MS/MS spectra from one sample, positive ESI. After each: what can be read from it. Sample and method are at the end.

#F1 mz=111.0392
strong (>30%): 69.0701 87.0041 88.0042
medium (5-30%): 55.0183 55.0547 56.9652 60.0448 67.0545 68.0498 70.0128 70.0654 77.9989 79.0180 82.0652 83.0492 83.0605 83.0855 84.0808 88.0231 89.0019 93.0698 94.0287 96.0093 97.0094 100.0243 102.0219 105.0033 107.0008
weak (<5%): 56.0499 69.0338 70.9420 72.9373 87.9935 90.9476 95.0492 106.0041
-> Low-mass fragments fit 60.0448 C2H6NO+. No formula scored well. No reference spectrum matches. Retention 2.3 min.

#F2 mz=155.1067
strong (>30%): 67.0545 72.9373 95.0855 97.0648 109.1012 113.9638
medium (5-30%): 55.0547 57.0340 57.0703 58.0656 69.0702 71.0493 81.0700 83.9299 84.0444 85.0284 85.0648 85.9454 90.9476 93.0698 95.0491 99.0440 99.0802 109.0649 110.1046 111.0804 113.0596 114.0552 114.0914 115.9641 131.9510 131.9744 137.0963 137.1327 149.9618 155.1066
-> Composition C9H15O2+; not identified further. Retention 2.7 min.
Candidates, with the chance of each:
  5% 5-pentyl-3H-furan-2-one, CCCCCC1=CCC(=O)O1 as [M+H]+
  5% 4-oxononanoic acid, CCCCCC(=O)CCC(=O)O as [M+H-H2O]+
  90% something else
Peak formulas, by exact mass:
  155.1066 precursor
  137.0963 C9H13O+ (loss of H2O)
  113.0596 C6H9O2+ (loss of C3H6)
  111.0804 C7H11O+ (loss of C2H4O)
  109.1012 C8H13+ (loss of CH2O2)
  109.0649 C7H9O+ (loss of C2H6O)
  99.0802 C6H11O+ (loss of C3H4O)
  99.0440 C5H7O2+ (loss of C4H8)
  97.0648 C6H9O+ (loss of C3H6O)
  95.0855 C7H11+ (loss of C2H4O2)
  95.0491 C6H7O+ (loss of C3H8O)
  93.0698 C7H9+ (loss of C2H6O2)
  85.0648 C5H9O+ (loss of C4H6O)
  85.0284 C4H5O2+ (loss of C5H10)
  81.0700 C6H9+ (loss of C3H6O2)
  71.0493 C4H7O+ (loss of C5H8O)
  69.0702 C5H9+ (loss of C4H6O2)
  67.0545 C5H7+ (loss of C4H8O2)
  57.0703 C4H9+ (loss of C5H6O2)
  57.0340 C3H5O+ (loss of C6H10O)
  55.0547 C4H7+

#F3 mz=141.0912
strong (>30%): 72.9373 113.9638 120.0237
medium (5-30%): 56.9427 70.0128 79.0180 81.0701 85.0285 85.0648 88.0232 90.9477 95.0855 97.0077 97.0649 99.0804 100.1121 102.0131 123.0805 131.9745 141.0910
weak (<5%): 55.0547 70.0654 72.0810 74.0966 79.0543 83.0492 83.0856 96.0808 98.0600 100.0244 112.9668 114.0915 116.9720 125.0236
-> Best ion formula, uncertain: C8H13O2+. This ion alone may not settle the call. Much of the strong signal is not assigned to this ion. Retention 2.2 min.

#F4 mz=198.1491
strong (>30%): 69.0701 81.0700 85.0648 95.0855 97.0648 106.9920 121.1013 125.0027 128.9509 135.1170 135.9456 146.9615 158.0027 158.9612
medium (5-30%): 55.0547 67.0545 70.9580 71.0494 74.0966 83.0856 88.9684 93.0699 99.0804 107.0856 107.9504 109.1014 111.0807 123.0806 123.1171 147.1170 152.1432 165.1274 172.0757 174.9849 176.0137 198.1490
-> Best ion formula, uncertain: C11H20NO2+. A better scan would help confirm this. Retention 2.7 min.
Peak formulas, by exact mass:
  198.1490 precursor
  152.1432 C10H18N+ (loss of CH2O2)
  135.1170 C10H15+ (loss of CH5NO2)
  111.0807 C7H11O+ (loss of C4H9NO)
  109.1014 C8H13+ (loss of C3H7NO2)
  107.0856 C8H11+ (loss of C3H9NO2)
  99.0804 C6H11O+ (loss of C5H9NO)
  97.0648 C6H9O+
  95.0855 C7H11+
  93.0699 C7H9+
  85.0648 C5H9O+
  83.0856 C6H11+
  81.0700 C6H9+
  74.0966 C4H12N+
  71.0494 C4H7O+
  69.0701 C5H9+
  67.0545 C5H7+
  55.0547 C4H7+

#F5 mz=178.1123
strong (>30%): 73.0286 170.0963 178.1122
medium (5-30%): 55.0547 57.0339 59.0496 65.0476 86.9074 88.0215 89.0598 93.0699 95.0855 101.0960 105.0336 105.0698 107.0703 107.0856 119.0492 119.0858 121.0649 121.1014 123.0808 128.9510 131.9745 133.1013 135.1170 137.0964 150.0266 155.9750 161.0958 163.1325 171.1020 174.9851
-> Low-mass fragments fit 101.0960 C6H13O+, 55.0547 C4H7+. No formula scored well. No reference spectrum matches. Retention 2.6 min.

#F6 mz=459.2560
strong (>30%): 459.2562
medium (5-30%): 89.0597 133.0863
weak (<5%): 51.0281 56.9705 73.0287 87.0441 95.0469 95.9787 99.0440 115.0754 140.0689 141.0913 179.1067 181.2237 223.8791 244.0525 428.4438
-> Low-mass fragments fit 141.0913 C8H13O2+, 133.0863 C6H13O3+, 115.0754 C6H11O2+, 99.0440 C5H7O2+, 89.0597 C4H9O2+, 87.0441 C4H7O2+, 73.0287 C3H5O2+. Candidate ion formulas, none certain: C21H40NaO9+, score 0.49. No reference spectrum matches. Retention 2.8 min.

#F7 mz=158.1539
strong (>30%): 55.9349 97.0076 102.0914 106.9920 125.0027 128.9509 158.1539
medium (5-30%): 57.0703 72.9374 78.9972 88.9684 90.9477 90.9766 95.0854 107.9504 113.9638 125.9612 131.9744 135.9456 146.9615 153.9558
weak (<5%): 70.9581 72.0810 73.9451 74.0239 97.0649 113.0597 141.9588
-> Best ion formula, uncertain: C9H20NO+. Much of the strong signal is not assigned to this ion. Retention 2.7 min.

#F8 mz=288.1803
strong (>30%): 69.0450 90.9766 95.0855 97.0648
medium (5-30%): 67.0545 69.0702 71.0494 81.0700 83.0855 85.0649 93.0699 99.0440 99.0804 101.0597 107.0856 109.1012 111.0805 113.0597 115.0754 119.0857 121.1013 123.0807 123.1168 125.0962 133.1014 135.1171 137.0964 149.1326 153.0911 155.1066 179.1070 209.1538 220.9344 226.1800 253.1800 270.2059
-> Best ion formula, uncertain: C14H26NO5+. Retention 3.2 min.
Peak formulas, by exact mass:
  226.1800 C13H24NO2+ (loss of CH2O3)
  209.1538 C13H21O2+ (loss of CH5NO3)
  179.1070 C11H15O2+
  155.1066 C9H15O2+
  153.0911 C9H13O2+
  149.1326 C11H17+
  137.0964 C9H13O+
  135.1171 C10H15+
  133.1014 C10H13+
  125.0962 C8H13O+
  119.0857 C9H11+
  115.0754 C6H11O2+
  113.0597 C6H9O2+
  111.0805 C7H11O+
  109.1012 C8H13+
  107.0856 C8H11+
  101.0597 C5H9O2+
  99.0804 C6H11O+
  99.0440 C5H7O2+
  97.0648 C6H9O+
  95.0855 C7H11+
  93.0699 C7H9+
  85.0649 C5H9O+
  83.0855 C6H11+
  81.0700 C6H9+
  71.0494 C4H7O+
  69.0702 C5H9+
  67.0545 C5H7+

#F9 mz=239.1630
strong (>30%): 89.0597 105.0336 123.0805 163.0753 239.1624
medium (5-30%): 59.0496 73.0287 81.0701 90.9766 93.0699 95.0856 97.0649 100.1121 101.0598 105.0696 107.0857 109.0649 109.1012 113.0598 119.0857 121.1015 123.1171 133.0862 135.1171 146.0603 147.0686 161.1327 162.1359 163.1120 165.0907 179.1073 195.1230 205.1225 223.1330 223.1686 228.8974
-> Low-mass fragments fit 163.1120 C11H15O+, 161.1327 C12H17+, 135.1171 C10H15+, 133.0862 C6H13O3+, 119.0857 C9H11+, 113.0598 C6H9O2+, 109.1012 C8H13+, 109.0649 C7H9O+, 107.0857 C8H11+, 105.0696 C8H9+, 101.0598 C5H9O2+, 100.1121 C6H14N+, 97.0649 C6H9O+, 95.0856 C7H11+, 93.0699 C7H9+, 89.0597 C4H9O2+, 81.0701 C6H9+, 73.0287 C3H5O2+, 59.0496 C3H7O+. No formula scored well. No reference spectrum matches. Retention 2.5 min.

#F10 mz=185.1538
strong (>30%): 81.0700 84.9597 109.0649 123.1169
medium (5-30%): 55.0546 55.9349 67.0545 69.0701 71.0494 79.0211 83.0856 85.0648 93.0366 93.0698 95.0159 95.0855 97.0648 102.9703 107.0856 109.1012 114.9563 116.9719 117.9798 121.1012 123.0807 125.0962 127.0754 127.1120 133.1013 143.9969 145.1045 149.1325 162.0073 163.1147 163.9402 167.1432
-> C11H21O2+; most likely C11H20O2 as [M+H]+. No structure assigned. Retention 2.7 min.
Peak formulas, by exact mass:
  167.1432 C11H19O+ (loss of H2O)
  149.1325 C11H17+ (loss of 2 H2O)
  133.1013 C10H13+ (loss of CH8O2)
  127.1120 C8H15O+ (loss of C3H6O)
  127.0754 C7H11O2+ (loss of C4H10)
  125.0962 C8H13O+ (loss of C3H8O)
  109.1012 C8H13+ (loss of C3H8O2)
  107.0856 C8H11+ (loss of C3H10O2)
  97.0648 C6H9O+ (loss of C5H12O)
  95.0855 C7H11+ (loss of C4H10O2)
  93.0698 C7H9+ (loss of C4H12O2)
  85.0648 C5H9O+
  83.0856 C6H11+
  81.0700 C6H9+
  71.0494 C4H7O+
  69.0701 C5H9+
  67.0545 C5H7+
  55.0546 C4H7+

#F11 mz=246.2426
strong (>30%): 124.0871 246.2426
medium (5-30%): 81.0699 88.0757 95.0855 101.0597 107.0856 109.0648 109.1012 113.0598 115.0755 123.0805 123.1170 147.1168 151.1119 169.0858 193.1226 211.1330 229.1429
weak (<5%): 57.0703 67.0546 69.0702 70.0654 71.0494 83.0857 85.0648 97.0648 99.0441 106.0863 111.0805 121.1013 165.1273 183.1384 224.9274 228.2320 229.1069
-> Best ion formula, uncertain: C14H32NO2+. This spectrum alone may not be enough to confirm it. Retention 2.8 min.

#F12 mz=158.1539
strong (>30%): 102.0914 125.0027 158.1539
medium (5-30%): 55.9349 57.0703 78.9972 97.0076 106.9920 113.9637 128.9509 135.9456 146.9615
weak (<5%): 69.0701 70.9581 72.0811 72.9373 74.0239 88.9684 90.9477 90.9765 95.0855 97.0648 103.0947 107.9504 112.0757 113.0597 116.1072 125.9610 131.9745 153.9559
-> Best ion formula, uncertain: C9H20NO+. This spectrum alone may not be enough to confirm it. Retention 3.0 min.

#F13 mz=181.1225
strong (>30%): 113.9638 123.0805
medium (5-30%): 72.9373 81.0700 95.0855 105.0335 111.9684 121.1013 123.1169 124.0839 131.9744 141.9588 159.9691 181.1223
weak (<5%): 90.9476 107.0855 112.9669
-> Best ion formula, uncertain: C11H17O2+. A better scan would help confirm this. Much of the strong signal is not assigned to this ion. Retention 3.0 min.

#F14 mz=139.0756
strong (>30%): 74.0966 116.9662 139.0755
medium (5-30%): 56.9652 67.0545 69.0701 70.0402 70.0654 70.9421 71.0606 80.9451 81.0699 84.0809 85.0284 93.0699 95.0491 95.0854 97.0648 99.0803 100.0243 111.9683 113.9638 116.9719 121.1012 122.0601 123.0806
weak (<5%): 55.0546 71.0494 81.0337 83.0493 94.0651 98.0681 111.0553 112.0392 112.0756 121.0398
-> Precursor loses C2H2O to 97.0648, CO2 to 95.0854, CH2O2 to 93.0699. Low-mass fragments fit 111.0553 C5H7N2O+, 99.0803 C6H11O+, 97.0648 C6H9O+, 95.0854 C7H11+, 95.0491 C6H7O+, 94.0651 C6H8N+, 93.0699 C7H9+, 85.0284 C4H5O2+, 83.0493 C5H7O+, 81.0699 C6H9+, 81.0337 C5H5O+, 74.0966 C4H12N+, 71.0606 C3H7N2+, 71.0494 C4H7O+, 70.0654 C4H8N+, 70.0402 C2H4N3+, 69.0701 C5H9+, 67.0545 C5H7+, 55.0546 C4H7+. No formula scored well. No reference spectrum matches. Retention 2.5 min.

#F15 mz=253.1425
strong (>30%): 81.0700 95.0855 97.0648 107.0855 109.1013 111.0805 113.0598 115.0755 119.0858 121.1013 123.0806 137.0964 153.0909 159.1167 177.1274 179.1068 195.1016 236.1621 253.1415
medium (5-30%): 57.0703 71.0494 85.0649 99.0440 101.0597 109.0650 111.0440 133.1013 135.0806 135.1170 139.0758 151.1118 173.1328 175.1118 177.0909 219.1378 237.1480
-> Precursor loses C6H10O4 to 107.0855. Low-mass fragments fit 173.1328 C13H17+, 159.1167 C12H15+, 151.1118 C10H15O+, 139.0758 C8H11O2+, 137.0964 C9H13O+, 135.1170 C10H15+, 135.0806 C9H11O+, 133.1013 C10H13+, 119.0858 C9H11+, 115.0755 C6H11O2+, 113.0598 C6H9O2+, 111.0805 C7H11O+, 111.0440 C6H7O2+, 109.1013 C8H13+, 109.0650 C7H9O+, 107.0855 C8H11+, 101.0597 C5H9O2+, 99.0440 C5H7O2+, 97.0648 C6H9O+, 95.0855 C7H11+, 85.0649 C5H9O+, 81.0700 C6H9+, 71.0494 C4H7O+, 57.0703 C4H9+. Candidate ion formulas, none certain: C14H21O4+, score 0.40. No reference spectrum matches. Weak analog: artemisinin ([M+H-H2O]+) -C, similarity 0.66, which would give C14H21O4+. Retention 3.0 min.

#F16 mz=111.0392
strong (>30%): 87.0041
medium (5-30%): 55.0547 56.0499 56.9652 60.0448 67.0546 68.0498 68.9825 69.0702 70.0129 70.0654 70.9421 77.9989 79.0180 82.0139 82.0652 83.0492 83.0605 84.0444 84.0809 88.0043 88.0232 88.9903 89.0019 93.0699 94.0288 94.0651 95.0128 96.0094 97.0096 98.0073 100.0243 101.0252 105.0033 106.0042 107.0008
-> Low-mass fragments fit 60.0448 C2H6NO+. No formula scored well. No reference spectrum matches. Retention 1.7 min.

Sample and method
Instrument: Q Exactive
Run type: blank
Project: Schizophrenia and aging study
Keywords: Metabolomics, Stool, LC/MS
